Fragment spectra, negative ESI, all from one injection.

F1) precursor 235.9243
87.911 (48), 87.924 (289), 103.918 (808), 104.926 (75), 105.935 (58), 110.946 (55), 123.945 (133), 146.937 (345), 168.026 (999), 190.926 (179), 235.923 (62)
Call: Reads as inorganic or metal-containing ion. Retention 290 s. Collision energy 25.

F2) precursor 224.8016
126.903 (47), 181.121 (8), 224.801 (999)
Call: Reads as inorganic or metal-containing ion. This scan alone may not settle the call. Retention 291 s. Collision energy 25.

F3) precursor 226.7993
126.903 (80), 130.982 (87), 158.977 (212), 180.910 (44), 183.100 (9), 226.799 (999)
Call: Reads as inorganic or metal-containing ion. Retention 291 s. Collision energy 25.

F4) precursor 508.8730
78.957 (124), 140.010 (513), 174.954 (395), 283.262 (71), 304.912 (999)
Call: Reads as inorganic or metal-containing ion. Retention 291 s. Collision energy 25.

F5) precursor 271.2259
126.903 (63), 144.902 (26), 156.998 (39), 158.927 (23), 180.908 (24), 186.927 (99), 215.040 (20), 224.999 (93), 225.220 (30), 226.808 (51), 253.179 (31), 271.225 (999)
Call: Tentative composition C16H31O3-. Retention 291 s. Collision energy 25.

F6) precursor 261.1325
90.932 (58), 110.937 (50), 122.996 (40), 125.095 (415, C8H13O-), 126.903 (134), 146.922 (42), 187.096 (999, C9H15O4- loss of C3H6O2), 214.924 (101), 227.004 (130), 261.133 (526, precursor)
Call: Tentative composition C12H21O6-. This scan alone may not settle the call. Retention 294 s. Collision energy 25.

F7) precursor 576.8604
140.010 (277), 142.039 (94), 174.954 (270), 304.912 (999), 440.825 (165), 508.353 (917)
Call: Reads as inorganic or metal-containing ion. Retention 294 s. Collision energy 25.

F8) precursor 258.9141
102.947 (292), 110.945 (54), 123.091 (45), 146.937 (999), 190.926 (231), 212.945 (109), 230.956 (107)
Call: Reads as inorganic or metal-containing ion. Retention 294 s. Collision energy 25.

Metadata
Organism or sample type: Mus musculus
Instrument: Thermo Q Exactive Plus Orbitrap
Run details: genotype: wild type; time: 16 weeks; method: negative mode, reversed phase C18; material: liver; treatment: high-fat diet; chromatography: Reversed phase; ACQUITY UPLC CSH C18 (100 x 2.1mm,1.7um)
Dataset: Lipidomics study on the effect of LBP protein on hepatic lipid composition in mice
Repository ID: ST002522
